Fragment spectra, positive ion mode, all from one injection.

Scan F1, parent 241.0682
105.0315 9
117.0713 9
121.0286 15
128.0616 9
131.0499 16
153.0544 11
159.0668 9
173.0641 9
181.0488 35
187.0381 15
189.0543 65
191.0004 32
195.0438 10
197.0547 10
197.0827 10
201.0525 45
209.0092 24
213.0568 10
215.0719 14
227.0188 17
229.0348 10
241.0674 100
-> Best ion formula, uncertain: C9H14NaO6+. This scan alone may not settle the call. Some main peaks are unassigned, so the spectrum may be mixed. tR 143 s.

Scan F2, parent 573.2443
81.0309 5
125.0577 4
131.0502 9
148.0760 5 C9H10NO+
160.0747 7 C10H10NO+
167.0708 6 C9H11O3+
175.0370 9
175.0605 6 C7H11O5+
177.0542 5 C10H9O3+
190.0856 23 C11H12NO2+
205.1328 6 C12H17N2O+
207.0670 28 C14H9NO+•
208.0674 6
234.1120 57 C13H16NO3+
235.1153 8
243.1726 5
327.1558 8 C15H23N2O6+
345.2411 10 C22H33O3+
349.1443 11 C22H21O4+
366.1320 6 C21H20NO5+
396.1620 12
573.2459 100 C29H37N2O10+ (precursor)
-> Best ion formula, uncertain: C29H37N2O10+. This scan alone may not settle the call. (p = 0.73). tR 146 s.

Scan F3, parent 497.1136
85.0286 6 C4H5O2+
127.0380 10 C6H7O3+
145.0478 5
147.0444 6 C9H7O2+
175.0382 15 C10H7O3+
177.0555 5
181.0494 100 C9H9O4+
182.0516 10
183.0548 7
199.0594 10 C9H11O5+
207.0654 46 C11H11O4+
231.0504 4 C9H11O7+
251.0696 6 C16H11O3+
267.0986 11
273.0666 5
325.0913 6 C15H17O8+
343.1047 11
369.1213 5
495.1444 8
495.1920 5
-> Best ion formula, uncertain: C18H25O16+. This scan alone may not settle the call. (p = 0.76). tR 147 s.

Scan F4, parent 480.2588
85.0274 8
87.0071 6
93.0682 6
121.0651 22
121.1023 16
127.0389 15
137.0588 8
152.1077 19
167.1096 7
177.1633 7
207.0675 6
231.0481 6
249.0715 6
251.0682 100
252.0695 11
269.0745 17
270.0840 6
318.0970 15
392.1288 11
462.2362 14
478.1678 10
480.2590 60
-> Composition C25H38NO8+; not identified further. This scan alone may not settle the call. tR 148 s.

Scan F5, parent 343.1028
81.0316 13
115.0519 5
121.0658 5
122.0344 8
131.0475 12
132.0728 4
133.0638 17 C9H9O+
137.0587 100 C8H9O2+
138.0626 4
162.0694 4
163.0748 27 C10H11O2+
165.0681 4
181.0499 55 C9H9O4+
182.0500 7
199.0636 8
243.1671 9
295.1321 20
325.0966 17
327.1543 17
341.1625 5
-> Best ion formula, uncertain: C15H19O9+. This scan alone may not settle the call. (p = 0.87). tR 149 s.

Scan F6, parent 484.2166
121.0633 1
137.0599 3 C8H9O2+
149.0201 2 C6H6NaO3+
196.0599 2
201.0526 2 C10H10NaO3+
207.0669 1 C12H7N4+
219.1729 2
229.0855 4 C14H13O3+
259.0961 15
260.1014 2
289.1456 4 C20H19NO+•
290.1492 1
325.1053 2
337.1065 2
355.1156 2
385.1869 2 C20H25N4O4+ (loss of C2H6NNaO2)
456.2203 6 C21H31N5NaO5+ (loss of CO)
457.2259 2
481.1312 2
481.7137 1
482.1973 2
484.2172 100 C22H31N5NaO6+ (precursor)
-> C22H31N5NaO6+; most likely C22H31N5O6 as [M+Na]+. No structure assigned. This ion alone may not settle the call. (p = 0.76). tR 152 s.

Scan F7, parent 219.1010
115.0514 3
127.0530 3
128.0610 5 C10H8+•
129.0679 8
131.0490 4 C9H7O+ (loss of C4H8O2)
131.0847 9 C10H11+ (loss of C3H4O3)
141.0681 7
142.0741 3
157.0653 7 C11H9O+ (loss of C2H6O2)
158.0694 9
159.0767 10
160.0510 3
169.0684 4
170.0691 3
173.0609 4
174.0678 22 C11H10O2+•
175.0652 3
186.0675 8 C12H10O2+•
187.0724 4
189.0908 33 C12H13O2+ (loss of CH2O)
201.0922 14
219.1024 100 C13H15O3+ (precursor)
-> C13H15O3+; most likely C13H16O4 as [M+H-H2O]+. No structure assigned. This scan alone may not settle the call. (p = 0.82). tR 154 s.
Chance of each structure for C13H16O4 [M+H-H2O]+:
  0.36 COc1cc(C2OCC3COCC32)ccc1O
  0.13 COc1cc(C23COCC2COC3)ccc1O
  0.51 other

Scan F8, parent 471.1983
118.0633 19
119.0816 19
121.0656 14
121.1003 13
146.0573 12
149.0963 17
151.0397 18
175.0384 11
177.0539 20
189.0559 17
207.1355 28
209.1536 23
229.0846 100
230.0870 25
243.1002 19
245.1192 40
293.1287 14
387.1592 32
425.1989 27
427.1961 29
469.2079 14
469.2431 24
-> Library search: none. No formula scored well. Fragments with one fitting formula: 149.0963 C10H13O+, 121.1003 C9H13+, 119.0816 C4H11N2O2+. tR 155 s.

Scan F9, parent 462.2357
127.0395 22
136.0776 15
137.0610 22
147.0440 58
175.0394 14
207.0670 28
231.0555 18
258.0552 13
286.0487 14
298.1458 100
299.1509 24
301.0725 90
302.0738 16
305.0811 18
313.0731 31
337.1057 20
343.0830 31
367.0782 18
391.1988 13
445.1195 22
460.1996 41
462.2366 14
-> Best ion formula, uncertain: C22H32N5O6+. This scan alone may not settle the call. tR 156 s.

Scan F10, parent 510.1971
134.0599 100 C8H8NO+
135.0649 9
137.0604 14 C8H9O2+
152.0714 4
179.0704 10 C10H11O3+
197.0814 6 C10H13O4+
251.0688 25 C16H11O3+
252.0710 4
281.0792 53
282.0846 7
296.1141 23
297.1170 6
299.0909 9 C17H15O5+
314.1271 5
508.1881 6
510.2002 14 C24H32NO11+ (precursor)
-> Best ion formula, uncertain: C24H32NO11+. (p = 0.70). tR 156 s.

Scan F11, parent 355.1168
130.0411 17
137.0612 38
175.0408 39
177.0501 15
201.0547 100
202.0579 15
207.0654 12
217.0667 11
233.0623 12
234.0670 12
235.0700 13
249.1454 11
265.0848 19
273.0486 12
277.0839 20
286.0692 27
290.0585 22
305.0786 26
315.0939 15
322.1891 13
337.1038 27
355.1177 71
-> Composition C20H19O6+; not identified further. This scan alone may not settle the call. tR 158 s.

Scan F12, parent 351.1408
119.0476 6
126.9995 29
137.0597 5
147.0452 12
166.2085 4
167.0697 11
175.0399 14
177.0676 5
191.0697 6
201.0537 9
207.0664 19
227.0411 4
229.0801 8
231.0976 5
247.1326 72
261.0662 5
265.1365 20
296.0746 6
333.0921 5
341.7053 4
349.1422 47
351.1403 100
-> Best ion formula, uncertain: C16H24NaO7+. tR 158 s.

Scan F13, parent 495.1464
121.1015 2 C9H13+
127.0380 2 C6H7O3+
147.0442 2 C9H7O2+
207.0640 7 C11H11O4+
208.0635 2
228.0966 2
234.1137 2
241.1082 3
251.0660 2
265.0838 4 C15H14NaO3+
349.0907 4 C17H17O8+
391.1013 3
409.1090 46 C17H22NaO10+ (loss of C4H6O2)
410.1159 8 C17H23NaO10+•
453.1963 2
455.2209 3
495.1486 100 C21H28NaO12+ (precursor)
-> Tentatively COc1cc(C=CC(=O)OCC2OC(OC(C)(C)C(=O)O)C(O)C(O)C2O)cc(OC)c1O or a related isomer (C21H28O12, [M+Na]+). (p = 0.58). tR 164 s.
Chance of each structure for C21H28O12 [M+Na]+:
  0.58 COc1cc(C=CC(=O)OCC2OC(OC(C)(C)C(=O)O)C(O)C(O)C2O)cc(OC)c1O
  0.42 other

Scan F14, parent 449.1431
85.0288 62 C4H5O2+
127.0377 23
129.0554 43
135.0422 19
165.0176 18 C8H5O4+
177.0517 33
195.0271 90
203.0310 22
229.0873 16
245.0499 38 C6H13O10+
263.0526 43
303.0848 100 C16H15O6+
304.0864 29
307.0940 17
327.0860 20 C18H15O6+
345.0975 33 C18H17O7+
369.0963 43 C20H17O7+ (loss of C2H8O3)
370.1007 24
413.1224 56 C22H21O8+ (loss of 2 H2O)
414.1281 26
431.1308 34 C22H23O9+ (loss of H2O)
449.1432 48 C22H25O10+ (precursor)
-> C22H25O10+; most likely C22H24O10 as [M+H]+. No structure assigned. (p = 0.77). tR 165 s.

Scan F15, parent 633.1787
121.0268 3 C5H6NaO2+
137.0616 3
147.0445 3 C9H7O2+
153.0165 7 C5H6NaO4+
163.0800 3
175.0354 6 C8H8NaO3+
177.0551 7 C10H9O3+
207.0675 27
245.0728 3
268.1237 3 C21H16+•
303.0831 9 C14H16NaO6+
331.0967 6 C21H15O4+
355.1154 7
369.1155 3
476.1156 11 C19H24O14+•
479.1339 3
630.1674 4
630.2451 4
630.6723 4
631.1618 3
631.2236 3
633.1806 100 C28H34NaO15+ (precursor)
-> Composition C28H34NaO15+; not identified further. (p = 0.97). tR 166 s.

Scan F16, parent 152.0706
134.0603 100 C8H8NO+ (loss of H2O)
135.0635 13
152.0699 18 C8H10NO2+ (precursor)
-> C8H10NO2+; most likely C8H9NO2 as [M+H]+. No structure assigned. This scan alone may not settle the call. (p = 0.89). tR 172 s.
Chance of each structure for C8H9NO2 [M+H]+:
  0.10 2-Amino-3-methylbenzoic acid, Cc1cccc(C(=O)O)c1N
  0.90 other

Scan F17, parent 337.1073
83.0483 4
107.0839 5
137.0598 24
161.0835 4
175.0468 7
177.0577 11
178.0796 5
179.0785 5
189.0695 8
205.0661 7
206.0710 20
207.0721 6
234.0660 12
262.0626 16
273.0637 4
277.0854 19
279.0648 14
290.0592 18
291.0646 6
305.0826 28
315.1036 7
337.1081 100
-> Composition C20H17O5+; not identified further. tR 174 s.

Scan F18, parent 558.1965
119.0498 4 C8H7O+
144.0804 10 C10H10N+
147.0443 10 C9H7O2+
175.0381 22 C10H7O3+
177.0549 5 C10H9O3+
190.0857 65 C11H12NO2+
191.0887 7
207.0654 39 C11H11O4+
208.0692 8
327.1555 5
352.1394 96 C17H22NO7+
353.1410 21
558.1964 100 C28H32NO11+ (precursor)
-> Best ion formula, uncertain: C28H32NO11+. (p = 0.76). tR 180 s.

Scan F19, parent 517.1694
81.0333 9 C5H5O+
116.0485 6
119.0472 12
134.0603 48
135.0631 7
147.0441 12 C9H7O2+
175.0389 50 C10H7O3+
190.0851 7
201.0513 12
207.0645 100 C11H11O4+
243.1040 9
259.0961 52 C15H15O4+
260.1032 9
271.1455 6
305.0782 8
351.1105 7
355.1175 8 C20H19O6+
359.1136 6 C19H19O7+
369.1213 6
514.2109 7
515.2160 10
515.2786 7
-> C26H29O11+; most likely C26H28O11 as [M+H]+. No structure assigned. (p = 0.80). tR 181 s.

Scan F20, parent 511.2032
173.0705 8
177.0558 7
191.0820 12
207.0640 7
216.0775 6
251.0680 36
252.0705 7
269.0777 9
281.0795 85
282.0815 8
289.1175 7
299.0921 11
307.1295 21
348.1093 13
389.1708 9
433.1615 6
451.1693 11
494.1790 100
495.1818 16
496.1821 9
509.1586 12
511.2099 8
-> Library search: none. Tentative formulas, best first: C23H35N4O5S2+ (90% of fragment height). tR 183 s.

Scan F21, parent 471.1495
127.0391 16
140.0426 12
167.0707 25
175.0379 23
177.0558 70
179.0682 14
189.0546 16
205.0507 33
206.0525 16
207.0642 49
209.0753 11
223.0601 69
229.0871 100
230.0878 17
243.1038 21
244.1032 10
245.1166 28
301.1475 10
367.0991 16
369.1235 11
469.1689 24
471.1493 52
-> Best ion formula, uncertain: C21H27O12+. This scan alone may not settle the call. tR 185 s.

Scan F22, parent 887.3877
351.1410 6 C16H24NaO7+
369.1523 44
370.1562 7
455.1895 100
456.1931 25
457.1953 4
-> Best ion formula, uncertain: C40H64NaO20+. (p = 0.57). tR 185 s.

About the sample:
Organism: Citrus sinensis
MS platform: maXis 4G
Preparation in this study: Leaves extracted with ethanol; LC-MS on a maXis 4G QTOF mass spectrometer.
Method: maXis 4G LC-MS
Extract: ethanol
Material: leaf
Study: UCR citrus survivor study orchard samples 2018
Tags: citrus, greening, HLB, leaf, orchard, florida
